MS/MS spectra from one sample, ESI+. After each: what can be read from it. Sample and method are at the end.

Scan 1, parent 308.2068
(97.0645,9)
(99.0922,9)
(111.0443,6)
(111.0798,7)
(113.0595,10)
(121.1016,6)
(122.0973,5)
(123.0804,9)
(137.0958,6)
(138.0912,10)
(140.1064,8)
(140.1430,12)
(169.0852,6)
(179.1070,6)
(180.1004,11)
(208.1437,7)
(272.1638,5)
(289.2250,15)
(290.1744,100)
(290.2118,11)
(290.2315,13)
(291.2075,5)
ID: Small ions: 140.1430 C9H18N+, 122.0973 C8H12N+, 99.0922 C5H11N2+. No formula scored well. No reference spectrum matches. Retention 5.5 min.

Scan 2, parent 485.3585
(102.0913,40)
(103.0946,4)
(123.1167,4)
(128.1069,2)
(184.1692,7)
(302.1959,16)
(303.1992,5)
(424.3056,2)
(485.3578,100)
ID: [M+H]+ of C26H48N2O6, probably CC1(C)CC(OC(=O)CCC(=O)OC2CC(C)(C)N(CCO)C(C)(C)C2)CC(C)(C)N1CCO. Retention 5.5 min.
Chance of each structure for C26H48N2O6 [M+H]+: 0.71 CC1(C)CC(OC(=O)CCC(=O)OC2CC(C)(C)N(CCO)C(C)(C)C2)CC(C)(C)N1CCO; 0.04 CCON1C(C)(C)CC(OC(=O)CCC(=O)OC2CC(C)(C)N(OCC)C(C)(C)C2)CC1(C)C; 0.25 other
Peaks: 102.0913 C5H12NO+; 123.1167 C9H15+; 128.1069 C7H14NO+; 184.1692 C11H22NO+ from *C1CC(C)(C)N(CCO)C(C)(C)C1; 302.1959 C15H28NO5+ from *OC(=O)CCC(=O)OC1CC(C)(C)N(CCO)C(C)(C)C1; 424.3056 C24H42NO5+ loss of C2H7NO; 485.3578 C26H49N2O6+ precursor

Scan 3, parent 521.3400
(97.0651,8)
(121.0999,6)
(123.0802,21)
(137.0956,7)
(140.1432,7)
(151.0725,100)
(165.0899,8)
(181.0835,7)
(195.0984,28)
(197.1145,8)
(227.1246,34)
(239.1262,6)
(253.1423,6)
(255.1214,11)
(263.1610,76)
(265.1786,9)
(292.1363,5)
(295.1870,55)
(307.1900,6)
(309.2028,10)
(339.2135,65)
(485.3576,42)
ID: Small ions: 140.1432 C9H18N+, 97.0651 C6H9O+. No formula scored well. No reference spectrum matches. Retention 5.5 min.

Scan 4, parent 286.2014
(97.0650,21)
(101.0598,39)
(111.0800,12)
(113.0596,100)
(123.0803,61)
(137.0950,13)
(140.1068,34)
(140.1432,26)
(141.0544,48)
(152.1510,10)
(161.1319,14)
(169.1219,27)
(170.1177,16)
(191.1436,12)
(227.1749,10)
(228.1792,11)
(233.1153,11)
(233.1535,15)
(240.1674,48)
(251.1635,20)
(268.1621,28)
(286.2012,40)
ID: Best ion formula, uncertain: C15H28NO4+. A better scan would help confirm this. Retention 5.6 min.
Peaks: 97.0650 C6H9O+ loss of C9H19NO3; 101.0598 C5H9O2+ loss of C10H19NO2; 111.0800 C7H11O+ loss of C8H17NO3; 113.0596 C6H9O2+ loss of C9H19NO2; 123.0803 C8H11O+ loss of C7H17NO3; 140.1068 C8H14NO+ loss of C7H14O3; 140.1432 C9H18N+ loss of C6H10O4; 141.0544 C7H9O3+ loss of C8H19NO; 161.1319 C12H17+ loss of C3H11NO4; 169.1219 C10H17O2+ loss of C5H11NO2; 170.1177 C9H16NO2+ loss of C6H12O2; 191.1436 C13H19O+ loss of C2H9NO3; 233.1535 C15H21O2+ loss of 2 H2O + NH3; 251.1635 C15H23O3+ loss of H2O + NH3; 286.2012 C15H28NO4+ precursor

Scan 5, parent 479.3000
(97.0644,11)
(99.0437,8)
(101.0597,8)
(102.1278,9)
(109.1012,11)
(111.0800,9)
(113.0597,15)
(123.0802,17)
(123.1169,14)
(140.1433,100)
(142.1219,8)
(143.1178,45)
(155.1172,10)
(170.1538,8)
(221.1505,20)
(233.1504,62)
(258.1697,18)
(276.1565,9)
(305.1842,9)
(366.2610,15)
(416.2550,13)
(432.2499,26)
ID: Small ions: 140.1433 C9H18N+, 123.1169 C9H15+, 109.1012 C8H13+, 102.1278 C6H16N+. No formula scored well. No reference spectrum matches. Retention 5.6 min.

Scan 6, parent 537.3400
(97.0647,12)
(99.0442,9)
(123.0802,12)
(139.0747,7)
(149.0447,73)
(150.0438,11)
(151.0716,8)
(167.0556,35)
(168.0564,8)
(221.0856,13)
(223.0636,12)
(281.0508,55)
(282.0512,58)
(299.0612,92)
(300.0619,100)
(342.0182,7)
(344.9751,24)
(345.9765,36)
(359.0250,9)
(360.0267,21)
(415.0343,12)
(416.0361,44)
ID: Small ions: 99.0442 C5H7O2+. No formula scored well. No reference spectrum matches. Retention 5.6 min.

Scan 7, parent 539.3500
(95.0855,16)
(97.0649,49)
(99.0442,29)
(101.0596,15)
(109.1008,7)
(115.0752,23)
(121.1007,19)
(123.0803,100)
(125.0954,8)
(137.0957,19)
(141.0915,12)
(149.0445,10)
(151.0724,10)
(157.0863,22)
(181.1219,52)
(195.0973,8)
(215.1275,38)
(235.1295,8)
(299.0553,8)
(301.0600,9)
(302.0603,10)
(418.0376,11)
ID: Small ions: 157.0863 C8H13O3+, 141.0915 C8H13O2+, 121.1007 C9H13+, 109.1008 C8H13+, 95.0855 C7H11+. Candidate ion formulas, none certain: C29H51N2O5S+ (86% of fragment height). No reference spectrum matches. Retention 5.6 min.

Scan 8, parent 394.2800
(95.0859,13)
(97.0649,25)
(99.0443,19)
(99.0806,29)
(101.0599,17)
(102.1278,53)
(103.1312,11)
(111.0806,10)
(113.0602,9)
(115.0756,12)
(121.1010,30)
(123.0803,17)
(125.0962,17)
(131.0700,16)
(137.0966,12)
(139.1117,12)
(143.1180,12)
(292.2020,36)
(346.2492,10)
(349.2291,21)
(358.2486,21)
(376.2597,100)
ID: Small ions: 143.1180 C7H15N2O+, 137.0966 C9H13O+, 121.1010 C9H13+, 115.0756 C6H11O2+, 113.0602 C6H9O2+, 111.0806 C7H11O+, 102.1278 C6H16N+, 101.0599 C5H9O2+, 99.0806 C6H11O+, 99.0443 C5H7O2+, 97.0649 C6H9O+, 95.0859 C7H11+. No formula scored well. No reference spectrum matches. Retention 5.7 min.

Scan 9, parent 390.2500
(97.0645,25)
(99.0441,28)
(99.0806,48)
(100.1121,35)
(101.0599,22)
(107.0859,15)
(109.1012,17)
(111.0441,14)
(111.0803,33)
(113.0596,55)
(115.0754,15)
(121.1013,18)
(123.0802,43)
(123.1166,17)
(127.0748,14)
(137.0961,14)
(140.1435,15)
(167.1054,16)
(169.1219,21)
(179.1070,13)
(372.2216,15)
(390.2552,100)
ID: Small ions: 140.1435 C9H18N+, 123.1166 C9H15+, 121.1013 C9H13+, 109.1012 C8H13+, 107.0859 C8H11+, 101.0599 C5H9O2+, 100.1121 C6H14N+, 99.0806 C6H11O+. Candidate ion formulas, none certain: C19H36NO7+ (92% of fragment height). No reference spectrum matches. Retention 5.7 min.

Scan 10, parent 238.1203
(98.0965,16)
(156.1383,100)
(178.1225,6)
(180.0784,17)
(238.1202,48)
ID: Small ions: 98.0965 C6H12N+. Candidate ion formulas, none certain: C9H21NO4P+ (82% of fragment height). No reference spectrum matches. Retention 5.7 min.

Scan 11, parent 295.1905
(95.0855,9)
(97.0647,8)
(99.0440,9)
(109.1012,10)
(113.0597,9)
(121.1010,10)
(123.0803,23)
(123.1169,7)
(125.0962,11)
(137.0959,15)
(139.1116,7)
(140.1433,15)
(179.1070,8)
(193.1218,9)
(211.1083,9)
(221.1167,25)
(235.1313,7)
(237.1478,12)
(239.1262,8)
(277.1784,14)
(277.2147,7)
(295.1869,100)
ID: Small ions: 140.1433 C9H18N+, 125.0962 C8H13O+, 123.1169 C9H15+, 121.1010 C9H13+, 109.1012 C8H13+, 95.0855 C7H11+. No formula scored well. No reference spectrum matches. Retention 5.7 min.

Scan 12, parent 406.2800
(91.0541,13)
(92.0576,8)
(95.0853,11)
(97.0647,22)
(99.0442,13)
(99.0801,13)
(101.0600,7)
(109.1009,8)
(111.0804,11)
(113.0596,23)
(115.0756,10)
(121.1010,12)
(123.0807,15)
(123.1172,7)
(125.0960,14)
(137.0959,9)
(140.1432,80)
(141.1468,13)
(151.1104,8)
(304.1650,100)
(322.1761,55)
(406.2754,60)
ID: Small ions: 140.1432 C9H18N+, 123.1172 C9H15+, 123.0807 C8H11O+, 121.1010 C9H13+, 115.0756 C6H11O2+, 109.1009 C8H13+, 101.0600 C5H9O2+, 99.0442 C5H7O2+, 95.0853 C7H11+, 91.0541 C7H7+. Candidate ion formulas, none certain: C20H40NO7+ (69% of fragment height). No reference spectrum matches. Retention 5.8 min.

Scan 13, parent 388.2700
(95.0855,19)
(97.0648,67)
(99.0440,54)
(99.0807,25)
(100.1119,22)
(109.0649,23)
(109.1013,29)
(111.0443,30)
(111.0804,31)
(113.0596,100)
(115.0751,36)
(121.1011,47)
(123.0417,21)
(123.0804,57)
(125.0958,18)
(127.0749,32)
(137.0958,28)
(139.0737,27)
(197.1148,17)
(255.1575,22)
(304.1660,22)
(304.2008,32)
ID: Small ions: 121.1011 C9H13+, 111.0443 C6H7O2+, 109.1013 C8H13+, 100.1119 C6H14N+, 99.0807 C6H11O+, 95.0855 C7H11+. Candidate ion formulas, none certain: C20H38NO6+ (83% of fragment height). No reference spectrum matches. Retention 5.8 min.

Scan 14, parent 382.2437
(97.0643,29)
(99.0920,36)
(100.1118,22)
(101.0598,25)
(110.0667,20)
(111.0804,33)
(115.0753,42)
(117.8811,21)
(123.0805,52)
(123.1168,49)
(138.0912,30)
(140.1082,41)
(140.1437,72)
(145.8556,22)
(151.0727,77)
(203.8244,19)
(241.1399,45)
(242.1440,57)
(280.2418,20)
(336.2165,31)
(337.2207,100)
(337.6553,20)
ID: Small ions: 140.1437 C9H18N+, 123.1168 C9H15+, 100.1118 C6H14N+, 99.0920 C5H11N2+. No formula scored well. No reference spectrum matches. Retention 5.9 min.

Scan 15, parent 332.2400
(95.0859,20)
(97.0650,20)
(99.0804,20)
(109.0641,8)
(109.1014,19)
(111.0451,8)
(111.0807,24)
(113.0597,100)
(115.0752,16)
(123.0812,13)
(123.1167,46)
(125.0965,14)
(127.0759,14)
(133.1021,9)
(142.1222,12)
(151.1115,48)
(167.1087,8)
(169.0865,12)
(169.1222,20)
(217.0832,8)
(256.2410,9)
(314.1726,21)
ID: Small ions: 133.1021 C10H13+, 127.0759 C7H11O2+, 125.0965 C8H13O+, 123.1167 C9H15+, 123.0812 C8H11O+, 111.0807 C7H11O+, 109.1014 C8H13+, 97.0650 C6H9O+, 95.0859 C7H11+. No formula scored well. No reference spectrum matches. Retention 5.9 min.

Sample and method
Organism: Homo sapiens
MS platform: LTQ Orbitrap Velos
Study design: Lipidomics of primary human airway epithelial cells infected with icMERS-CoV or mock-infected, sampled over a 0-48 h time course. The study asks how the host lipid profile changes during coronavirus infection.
Run details: material: primary human airway epithelial cells; method: lipidomics LC-MS/MS positive mode, HSS T3 column, LTQ Orbitrap Velos; treatment: mock infection; time: 36 h
Data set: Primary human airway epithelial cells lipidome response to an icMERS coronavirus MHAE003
